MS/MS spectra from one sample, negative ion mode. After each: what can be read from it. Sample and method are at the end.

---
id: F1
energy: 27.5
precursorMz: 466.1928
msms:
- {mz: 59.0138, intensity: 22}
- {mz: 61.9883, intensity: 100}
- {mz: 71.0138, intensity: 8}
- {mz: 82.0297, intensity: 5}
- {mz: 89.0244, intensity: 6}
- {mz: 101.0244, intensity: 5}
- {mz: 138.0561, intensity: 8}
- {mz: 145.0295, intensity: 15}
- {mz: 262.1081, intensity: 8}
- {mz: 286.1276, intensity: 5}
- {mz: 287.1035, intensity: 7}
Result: Fragments with one fitting formula: 138.0561 C7H8NO2-, 89.0244 C3H5O3-, 82.0297 C4H4NO-, 71.0138 C3H3O2-, 59.0138 C2H3O2-.

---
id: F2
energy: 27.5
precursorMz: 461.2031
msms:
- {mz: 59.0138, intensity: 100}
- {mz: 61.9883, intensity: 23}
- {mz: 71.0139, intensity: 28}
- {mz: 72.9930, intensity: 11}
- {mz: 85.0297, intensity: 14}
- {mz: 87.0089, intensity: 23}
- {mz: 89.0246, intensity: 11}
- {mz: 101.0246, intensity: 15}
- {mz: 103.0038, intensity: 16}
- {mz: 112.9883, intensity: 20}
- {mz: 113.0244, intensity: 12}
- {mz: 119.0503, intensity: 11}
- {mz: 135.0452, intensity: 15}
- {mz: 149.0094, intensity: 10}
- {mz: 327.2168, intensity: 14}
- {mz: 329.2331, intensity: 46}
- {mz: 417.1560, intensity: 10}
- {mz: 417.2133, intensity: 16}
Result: Ion formula probably C21H33O11-. Confidence 0.89.
Peaks: 59.0138 C2H3O2-; 71.0139 C3H3O2-; 72.9930 C2HO3-; 85.0297 C4H5O2-; 87.0089 C3H3O3-; 89.0246 C3H5O3-; 101.0246 C4H5O3-; 103.0038 C3H3O4-; 112.9883 C4HO4-; 113.0244 C5H5O3-; 119.0503 C8H7O-; 135.0452 C8H7O2-; 149.0094 C4H5O6-; 417.2133 C20H33O9- (loss of CO2)

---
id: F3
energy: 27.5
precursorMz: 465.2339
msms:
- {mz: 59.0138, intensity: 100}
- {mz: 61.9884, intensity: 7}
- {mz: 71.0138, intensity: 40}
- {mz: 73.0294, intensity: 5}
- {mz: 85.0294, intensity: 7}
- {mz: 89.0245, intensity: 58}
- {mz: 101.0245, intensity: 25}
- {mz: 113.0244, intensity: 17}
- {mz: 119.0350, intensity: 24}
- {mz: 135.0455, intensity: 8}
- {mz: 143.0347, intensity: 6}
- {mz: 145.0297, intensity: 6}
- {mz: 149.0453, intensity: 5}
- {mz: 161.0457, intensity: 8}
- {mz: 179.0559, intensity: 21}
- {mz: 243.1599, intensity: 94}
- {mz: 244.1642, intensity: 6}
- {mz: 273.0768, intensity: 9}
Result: Fragments with one fitting formula: 161.0457 C6H9O5-, 119.0350 C4H7O4-, 113.0244 C5H5O3-, 101.0245 C4H5O3-, 89.0245 C3H5O3-, 85.0294 C4H5O2-, 71.0138 C3H3O2-, 59.0138 C2H3O2-. Commonly read as 113.0244 (hexuronic acid or hexose fragment), 89.0245 (lactate), though other structures fit.

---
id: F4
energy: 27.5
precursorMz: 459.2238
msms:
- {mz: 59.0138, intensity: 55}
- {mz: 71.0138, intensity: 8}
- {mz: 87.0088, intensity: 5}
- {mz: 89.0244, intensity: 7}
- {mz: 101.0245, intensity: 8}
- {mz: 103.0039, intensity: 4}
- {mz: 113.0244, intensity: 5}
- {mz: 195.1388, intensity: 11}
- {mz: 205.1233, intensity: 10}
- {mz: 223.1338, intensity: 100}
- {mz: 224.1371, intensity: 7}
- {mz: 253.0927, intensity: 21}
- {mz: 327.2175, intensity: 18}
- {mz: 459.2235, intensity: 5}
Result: Likely formula C22H36O10 ([M-H]-, ion C22H35O10-). Confidence 0.85.
Peaks: 59.0138 C2H3O2-; 71.0138 C3H3O2-; 87.0088 C3H3O3-; 89.0244 C3H5O3-; 101.0245 C4H5O3-; 103.0039 C3H3O4-; 113.0244 C5H5O3-; 195.1388 C12H19O2-; 205.1233 C13H17O2-; 223.1338 C13H19O3-; 253.0927 C9H17O8-; 459.2235 precursor

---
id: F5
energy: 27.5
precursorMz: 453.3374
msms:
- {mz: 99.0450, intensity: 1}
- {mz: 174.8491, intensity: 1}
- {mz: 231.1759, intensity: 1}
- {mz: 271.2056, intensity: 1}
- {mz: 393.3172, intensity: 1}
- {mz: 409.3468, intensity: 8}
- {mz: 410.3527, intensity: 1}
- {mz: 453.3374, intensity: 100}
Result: The ion is C30H45O3-.

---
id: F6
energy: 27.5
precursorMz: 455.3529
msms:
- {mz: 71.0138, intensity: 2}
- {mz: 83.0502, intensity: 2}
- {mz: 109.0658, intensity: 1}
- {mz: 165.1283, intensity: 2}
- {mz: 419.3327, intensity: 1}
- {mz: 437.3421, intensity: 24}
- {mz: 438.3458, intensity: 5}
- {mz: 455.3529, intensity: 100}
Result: Likely formula C30H48O3 ([M-H]-, ion C30H47O3-).

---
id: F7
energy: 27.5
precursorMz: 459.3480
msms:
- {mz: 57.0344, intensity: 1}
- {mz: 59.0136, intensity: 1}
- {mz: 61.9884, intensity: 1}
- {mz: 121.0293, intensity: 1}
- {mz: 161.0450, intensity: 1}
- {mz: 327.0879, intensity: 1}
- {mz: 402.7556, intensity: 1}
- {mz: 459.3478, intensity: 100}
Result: Ion formula probably C29H47O4-. Confidence 0.88.
Peaks: 57.0344 C3H5O-; 59.0136 C2H3O2-; 121.0293 C7H5O2-; 459.3478 precursor

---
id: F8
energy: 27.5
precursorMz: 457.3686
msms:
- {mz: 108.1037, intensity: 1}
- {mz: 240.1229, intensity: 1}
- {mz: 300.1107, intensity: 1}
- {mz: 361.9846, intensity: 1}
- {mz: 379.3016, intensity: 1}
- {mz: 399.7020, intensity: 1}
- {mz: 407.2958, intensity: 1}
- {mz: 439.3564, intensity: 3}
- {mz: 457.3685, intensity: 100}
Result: Ion formula probably C30H49O3-.

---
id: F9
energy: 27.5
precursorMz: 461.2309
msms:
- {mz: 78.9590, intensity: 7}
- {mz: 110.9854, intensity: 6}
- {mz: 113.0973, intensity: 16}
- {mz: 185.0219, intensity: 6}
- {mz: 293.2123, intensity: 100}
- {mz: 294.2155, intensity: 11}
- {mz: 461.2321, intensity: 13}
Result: Likely formula C22H39O8P ([M-H]-, ion C22H38O8P-). Class: Glycerophospholipids. Confidence 0.86.
Peaks: 78.9590 O3P-; 110.9854 CH4O4P-; 113.0973 C7H13O-; 185.0219 C4H10O6P-; 293.2123 C18H29O3-; 461.2321 precursor
Candidates for C22H39O8P [M-H]-, with the chance of each: 0.15 CCC=CCC1OC1CC=CCCCCCCCC(=O)OCC(O)COP(=O)(O)OC (in silico); 0.07 CCCCCC(=O)C=CC=CCCCCCCCC(=O)OCC(O)COP(=O)(O)OC (in silico); 0.78 not listed

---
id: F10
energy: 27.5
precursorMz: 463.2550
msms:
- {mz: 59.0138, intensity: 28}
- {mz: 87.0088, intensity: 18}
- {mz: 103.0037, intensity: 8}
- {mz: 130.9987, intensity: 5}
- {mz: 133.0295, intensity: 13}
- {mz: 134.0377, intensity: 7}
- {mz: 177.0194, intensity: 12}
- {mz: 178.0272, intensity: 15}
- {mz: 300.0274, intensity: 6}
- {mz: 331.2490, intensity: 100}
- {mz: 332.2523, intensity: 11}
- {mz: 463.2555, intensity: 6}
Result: Ion formula probably C22H39O10-. Confidence 0.60.
Peaks: 59.0138 C2H3O2-; 87.0088 C3H3O3-; 103.0037 C3H3O4-; 130.9987 C4H3O5-; 133.0295 C8H5O2-; 177.0194 C9H5O4-; 178.0272 C9H6O4-•; 331.2490 C18H35O5-; 463.2555 precursor

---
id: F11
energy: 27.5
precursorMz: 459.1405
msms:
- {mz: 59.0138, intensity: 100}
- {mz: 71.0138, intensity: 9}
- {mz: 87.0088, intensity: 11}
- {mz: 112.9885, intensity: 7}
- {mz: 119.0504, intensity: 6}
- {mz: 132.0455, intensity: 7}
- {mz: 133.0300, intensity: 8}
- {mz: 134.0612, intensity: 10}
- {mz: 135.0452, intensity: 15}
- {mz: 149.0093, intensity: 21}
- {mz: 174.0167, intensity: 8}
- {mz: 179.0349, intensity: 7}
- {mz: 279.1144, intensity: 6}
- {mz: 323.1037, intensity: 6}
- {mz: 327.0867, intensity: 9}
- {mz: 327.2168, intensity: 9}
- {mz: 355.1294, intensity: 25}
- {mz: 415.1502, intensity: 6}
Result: Fragments with one fitting formula: 134.0612 C8H8NO-, 132.0455 C8H6NO-, 87.0088 C3H3O3-, 71.0138 C3H3O2-, 59.0138 C2H3O2-.

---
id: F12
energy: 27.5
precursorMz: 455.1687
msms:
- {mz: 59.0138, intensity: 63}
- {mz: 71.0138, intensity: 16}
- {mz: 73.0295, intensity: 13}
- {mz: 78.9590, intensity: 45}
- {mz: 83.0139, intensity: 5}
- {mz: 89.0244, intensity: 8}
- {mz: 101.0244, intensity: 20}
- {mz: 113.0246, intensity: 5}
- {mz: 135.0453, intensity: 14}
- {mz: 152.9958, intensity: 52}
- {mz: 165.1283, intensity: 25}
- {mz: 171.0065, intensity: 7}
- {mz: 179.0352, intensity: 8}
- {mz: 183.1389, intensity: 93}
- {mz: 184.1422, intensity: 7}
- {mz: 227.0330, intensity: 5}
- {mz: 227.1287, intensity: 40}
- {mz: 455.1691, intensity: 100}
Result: Tentatively the lipid LPG 12:2;O2 (C18H33O11P, [M-H]-). Confidence 0.66.
Peaks: 59.0138 C2H3O2-; 71.0138 C3H3O2-; 73.0295 C3H5O2-; 78.9590 O3P-; 83.0139 C4H3O2-; 89.0244 C3H5O3-; 101.0244 C4H5O3-; 113.0246 C5H5O3-; 135.0453 C8H7O2-; 152.9958 C3H6O5P-; 165.1283 C11H17O-; 171.0065 C3H8O6P-; 179.0352 C9H7O4-; 183.1389 C11H19O2-; 227.0330 C6H12O7P-; 227.1287 C12H19O4-; 455.1691 precursor

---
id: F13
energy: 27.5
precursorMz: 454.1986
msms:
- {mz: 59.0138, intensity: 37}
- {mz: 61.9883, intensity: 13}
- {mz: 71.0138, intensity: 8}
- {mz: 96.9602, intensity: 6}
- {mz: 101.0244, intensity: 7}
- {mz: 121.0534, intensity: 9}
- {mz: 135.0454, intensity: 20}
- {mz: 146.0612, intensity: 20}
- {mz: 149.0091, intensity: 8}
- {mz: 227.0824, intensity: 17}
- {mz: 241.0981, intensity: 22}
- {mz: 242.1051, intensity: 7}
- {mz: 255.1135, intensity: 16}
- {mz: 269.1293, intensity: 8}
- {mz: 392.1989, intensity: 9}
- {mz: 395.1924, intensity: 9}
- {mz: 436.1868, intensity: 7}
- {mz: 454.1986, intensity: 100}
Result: Fragments with one fitting formula: 146.0612 C9H8NO-, 101.0244 C4H5O3-, 71.0138 C3H3O2-, 59.0138 C2H3O2-.

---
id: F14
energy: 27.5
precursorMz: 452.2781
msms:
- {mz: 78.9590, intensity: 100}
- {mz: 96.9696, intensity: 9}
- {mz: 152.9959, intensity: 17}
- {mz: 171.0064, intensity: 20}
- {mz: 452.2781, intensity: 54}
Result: [M-H]- of C21H44NO7P; probably GPNAE 16:0, CCCCCCCCCCCCCCCC(=O)NCCOP(=O)(O)OCC(O)CO or a near isomer. Class: Glycerophospholipids. Confidence 0.79.
Peaks: 78.9590 O3P-; 96.9696 H2O4P-; 152.9959 C3H6O5P-; 171.0064 C3H8O6P-; 452.2781 precursor
Candidates for C21H44NO7P [M-H]-, with the chance of each: 0.79 GPNAE 16:0, CCCCCCCCCCCCCCCC(=O)NCCOP(=O)(O)OCC(O)CO; 0.09 CCCCCCCCCCCCCCCC(=O)C(CN)OP(=O)(O)OCC(O)CO; 0.12 not listed

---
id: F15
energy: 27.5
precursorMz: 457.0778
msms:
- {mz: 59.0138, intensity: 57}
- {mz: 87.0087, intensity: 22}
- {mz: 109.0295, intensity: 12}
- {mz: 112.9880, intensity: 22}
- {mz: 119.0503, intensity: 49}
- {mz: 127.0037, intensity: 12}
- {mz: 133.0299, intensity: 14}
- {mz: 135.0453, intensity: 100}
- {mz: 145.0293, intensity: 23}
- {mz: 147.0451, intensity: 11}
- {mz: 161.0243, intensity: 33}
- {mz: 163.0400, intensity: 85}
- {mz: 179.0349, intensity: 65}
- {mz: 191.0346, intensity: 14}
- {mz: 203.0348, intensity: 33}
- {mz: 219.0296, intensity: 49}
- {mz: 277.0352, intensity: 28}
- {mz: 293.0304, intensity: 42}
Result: Likely O=C(C=Cc1ccc(O)cc1)OC(C(=O)O)C(OC(=O)C=Cc1ccc(O)c(O)c1)C(=O)O (C22H18O11, [M-H]-). Class: Cinnamic acids and derivatives. Confidence 0.72.
Peaks: 59.0138 C2H3O2- acetate or sugar cross-ring ion; 87.0087 C3H3O3-; 109.0295 C6H5O2-; 112.9880 C4HO4-; 119.0503 C8H7O-; 127.0037 C5H3O4-; 133.0299 C8H5O2-; 135.0453 C8H7O2-; 145.0293 C9H5O2-; 147.0451 C9H7O2-; 161.0243 C9H5O3-; 163.0400 C9H7O3- coumarate; 179.0349 C9H7O4- caffeate; 191.0346 C10H7O4-; 203.0348 C11H7O4-; 219.0296 C11H7O5-; 277.0352 C13H9O7-; 293.0304 C13H9O8-
Candidates for C22H18O11 [M-H]-, with the chance of each: 0.72 O=C(C=Cc1ccc(O)cc1)OC(C(=O)O)C(OC(=O)C=Cc1ccc(O)c(O)c1)C(=O)O; 0.28 not listed

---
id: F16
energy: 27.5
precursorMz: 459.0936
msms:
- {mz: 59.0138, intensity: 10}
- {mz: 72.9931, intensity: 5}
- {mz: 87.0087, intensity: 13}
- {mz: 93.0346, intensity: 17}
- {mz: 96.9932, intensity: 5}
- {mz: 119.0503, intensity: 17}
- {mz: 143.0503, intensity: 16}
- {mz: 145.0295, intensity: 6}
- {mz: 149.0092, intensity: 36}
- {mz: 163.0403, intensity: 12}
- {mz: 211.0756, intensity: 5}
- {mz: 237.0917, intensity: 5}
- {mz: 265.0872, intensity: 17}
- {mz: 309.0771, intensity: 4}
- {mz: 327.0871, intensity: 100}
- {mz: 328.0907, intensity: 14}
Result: Likely formula C22H20O11 ([M-H]-, ion C22H19O11-). Confidence 0.99.
Peaks: 59.0138 C2H3O2-; 72.9931 C2HO3-; 87.0087 C3H3O3-; 93.0346 C6H5O-; 96.9932 C4HO3-; 119.0503 C8H7O-; 143.0503 C10H7O-; 145.0295 C9H5O2-; 149.0092 C4H5O6-; 163.0403 C9H7O3-; 265.0872 C17H13O3-; 309.0771 C18H13O5-
Candidates for C22H20O11 [M-H]-, with the chance of each: 0.18 O=C(O)C(O)C(OC(=O)C1C(c2ccc(O)cc2)C(C(=O)O)C1c1ccc(O)cc1)C(=O)O (in silico); 0.82 not listed

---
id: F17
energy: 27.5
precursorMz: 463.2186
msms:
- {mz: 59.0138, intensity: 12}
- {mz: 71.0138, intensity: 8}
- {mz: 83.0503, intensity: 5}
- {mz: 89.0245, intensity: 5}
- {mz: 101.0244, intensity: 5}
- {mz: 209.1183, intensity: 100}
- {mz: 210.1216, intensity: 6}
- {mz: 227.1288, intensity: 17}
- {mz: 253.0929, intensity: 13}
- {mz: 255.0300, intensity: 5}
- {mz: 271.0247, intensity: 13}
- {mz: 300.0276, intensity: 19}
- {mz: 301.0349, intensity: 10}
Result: Likely formula C21H36O11 ([M-H]-, ion C21H35O11-). Confidence 0.86.
Peaks: 59.0138 C2H3O2-; 71.0138 C3H3O2-; 83.0503 C5H7O-; 89.0245 C3H5O3-; 101.0244 C4H5O3-; 209.1183 C12H17O3-; 227.1288 C12H19O4-; 253.0929 C9H17O8-

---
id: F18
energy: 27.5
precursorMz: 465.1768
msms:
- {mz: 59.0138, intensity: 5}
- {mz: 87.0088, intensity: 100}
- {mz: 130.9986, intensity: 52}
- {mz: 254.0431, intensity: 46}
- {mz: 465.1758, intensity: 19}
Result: Likely formula C23H30O10 ([M-H]-, ion C23H29O10-). Confidence 0.90.
Peaks: 59.0138 C2H3O2-; 87.0088 C3H3O3-; 130.9986 C4H3O5-; 254.0431 C11H10O7-•; 465.1758 precursor

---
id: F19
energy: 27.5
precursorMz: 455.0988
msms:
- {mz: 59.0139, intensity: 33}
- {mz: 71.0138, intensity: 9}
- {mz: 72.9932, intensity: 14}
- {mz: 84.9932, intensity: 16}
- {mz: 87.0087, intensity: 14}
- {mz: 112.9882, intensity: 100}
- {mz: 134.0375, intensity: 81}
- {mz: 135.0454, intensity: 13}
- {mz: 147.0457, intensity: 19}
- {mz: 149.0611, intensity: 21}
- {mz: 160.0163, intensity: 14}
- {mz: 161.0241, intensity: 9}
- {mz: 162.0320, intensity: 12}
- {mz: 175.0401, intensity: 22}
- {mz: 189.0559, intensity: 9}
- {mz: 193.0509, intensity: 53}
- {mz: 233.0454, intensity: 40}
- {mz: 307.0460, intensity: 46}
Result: Ion formula probably C23H19O10-. Confidence 0.61.
Peaks: 59.0139 C2H3O2-; 71.0138 C3H3O2-; 72.9932 C2HO3-; 84.9932 C3HO3-; 87.0087 C3H3O3-; 112.9882 C4HO4-; 134.0375 C8H6O2-•; 135.0454 C8H7O2-; 147.0457 C9H7O2-; 149.0611 C9H9O2-; 161.0241 C9H5O3-; 162.0320 C9H6O3-•; 175.0401 C10H7O3-; 189.0559 C11H9O3-; 193.0509 C10H9O4-; 233.0454 C12H9O5-; 307.0460 C14H11O8-

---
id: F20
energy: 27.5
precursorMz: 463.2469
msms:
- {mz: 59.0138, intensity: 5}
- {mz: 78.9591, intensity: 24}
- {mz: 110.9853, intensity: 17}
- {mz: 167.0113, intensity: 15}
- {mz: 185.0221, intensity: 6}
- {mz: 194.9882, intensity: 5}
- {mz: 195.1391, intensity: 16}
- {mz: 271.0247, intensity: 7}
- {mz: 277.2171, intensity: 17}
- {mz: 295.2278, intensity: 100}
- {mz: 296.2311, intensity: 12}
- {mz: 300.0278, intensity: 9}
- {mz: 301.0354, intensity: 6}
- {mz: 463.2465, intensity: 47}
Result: Likely formula C22H41O8P ([M-H]-, ion C22H40O8P-). Class: Glycerophospholipids. Confidence 0.83.
Peaks: 59.0138 C2H3O2-; 78.9591 O3P-; 110.9853 CH4O4P-; 167.0113 C4H8O5P-; 185.0221 C4H10O6P-; 195.1391 C12H19O2-; 277.2171 C18H29O2-; 295.2278 C18H31O3-; 463.2465 precursor
Candidates for C22H41O8P [M-H]-, with the chance of each: 0.17 CCCCCC1OC1CC=CCCCCCCCC(=O)OCC(O)COP(=O)(O)OC (in silico); 0.03 CCCCCC(O)C=CC=CCCCCCCCC(=O)OC(CO)COP(=O)(O)OC (in silico); 0.80 not listed

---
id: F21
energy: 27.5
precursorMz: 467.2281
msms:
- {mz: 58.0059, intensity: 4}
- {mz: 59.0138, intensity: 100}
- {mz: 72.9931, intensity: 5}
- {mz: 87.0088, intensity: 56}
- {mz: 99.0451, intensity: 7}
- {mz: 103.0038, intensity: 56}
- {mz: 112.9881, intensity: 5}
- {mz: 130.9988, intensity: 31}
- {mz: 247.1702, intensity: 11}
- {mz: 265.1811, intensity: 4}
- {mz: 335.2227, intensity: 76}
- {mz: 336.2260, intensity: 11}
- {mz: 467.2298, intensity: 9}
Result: Fragments with one fitting formula: 103.0038 C3H3O4-, 99.0451 C5H7O2-, 87.0088 C3H3O3-, 59.0138 C2H3O2-.

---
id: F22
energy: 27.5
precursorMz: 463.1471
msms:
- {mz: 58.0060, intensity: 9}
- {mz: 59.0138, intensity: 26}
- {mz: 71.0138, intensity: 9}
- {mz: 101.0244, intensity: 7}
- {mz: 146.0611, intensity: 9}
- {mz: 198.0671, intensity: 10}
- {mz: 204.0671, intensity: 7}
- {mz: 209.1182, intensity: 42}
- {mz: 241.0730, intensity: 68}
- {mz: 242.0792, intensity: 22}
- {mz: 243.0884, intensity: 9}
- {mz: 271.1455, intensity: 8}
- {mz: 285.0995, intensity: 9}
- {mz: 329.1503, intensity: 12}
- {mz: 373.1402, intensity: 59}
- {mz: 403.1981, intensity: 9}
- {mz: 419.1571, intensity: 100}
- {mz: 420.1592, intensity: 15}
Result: Likely formula C20H24N4O9 ([M-H]-, ion C20H23N4O9-).

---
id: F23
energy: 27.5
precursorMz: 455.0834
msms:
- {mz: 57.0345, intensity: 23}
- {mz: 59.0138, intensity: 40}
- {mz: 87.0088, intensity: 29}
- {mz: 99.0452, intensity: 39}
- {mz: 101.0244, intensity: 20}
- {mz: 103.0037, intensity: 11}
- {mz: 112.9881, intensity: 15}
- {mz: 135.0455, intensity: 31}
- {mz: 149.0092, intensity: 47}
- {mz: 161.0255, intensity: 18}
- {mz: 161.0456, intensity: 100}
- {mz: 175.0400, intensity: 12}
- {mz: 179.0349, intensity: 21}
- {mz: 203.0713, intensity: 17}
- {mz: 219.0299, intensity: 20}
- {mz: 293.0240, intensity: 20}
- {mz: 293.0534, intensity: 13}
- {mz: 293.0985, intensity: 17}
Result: Ion formula probably C19H19O13-. Confidence 0.59.
Peaks: 57.0345 C3H5O-; 59.0138 C2H3O2-; 87.0088 C3H3O3-; 99.0452 C5H7O2-; 101.0244 C4H5O3-; 103.0037 C3H3O4-; 112.9881 C4HO4-; 135.0455 C8H7O2-; 149.0092 C4H5O6-; 161.0255 C9H5O3-; 161.0456 C6H9O5-; 175.0400 C10H7O3-; 179.0349 C9H7O4-; 203.0713 C12H11O3-; 219.0299 C11H7O5-

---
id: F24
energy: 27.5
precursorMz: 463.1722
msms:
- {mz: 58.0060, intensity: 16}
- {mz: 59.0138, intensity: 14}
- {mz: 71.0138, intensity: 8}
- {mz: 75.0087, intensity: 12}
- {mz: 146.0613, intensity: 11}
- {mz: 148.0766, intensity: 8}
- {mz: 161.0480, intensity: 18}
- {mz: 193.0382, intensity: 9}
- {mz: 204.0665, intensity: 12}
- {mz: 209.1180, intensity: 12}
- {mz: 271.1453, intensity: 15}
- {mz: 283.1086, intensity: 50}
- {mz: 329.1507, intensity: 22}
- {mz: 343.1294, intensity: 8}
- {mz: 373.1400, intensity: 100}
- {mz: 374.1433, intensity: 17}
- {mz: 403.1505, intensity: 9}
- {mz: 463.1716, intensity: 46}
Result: Ion formula probably C22H27N2O9-.

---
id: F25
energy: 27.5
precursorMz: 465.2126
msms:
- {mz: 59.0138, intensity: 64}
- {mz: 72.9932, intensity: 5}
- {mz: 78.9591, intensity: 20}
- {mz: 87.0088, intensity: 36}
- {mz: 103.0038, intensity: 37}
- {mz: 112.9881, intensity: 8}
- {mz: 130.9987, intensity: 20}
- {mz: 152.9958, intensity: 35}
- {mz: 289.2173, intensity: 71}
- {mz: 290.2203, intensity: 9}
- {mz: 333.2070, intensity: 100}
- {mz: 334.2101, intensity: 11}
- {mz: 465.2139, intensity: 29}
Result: Fragments with one fitting formula: 103.0038 C3H3O4-, 87.0088 C3H3O3-, 59.0138 C2H3O2-.

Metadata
Species named by the depositors: Pterocarpus macrocarpus
MS platform: Q Exactive
Project: Reference metabolome of Pterocarpus macrocarpus, several tissues, redundant spectra removed
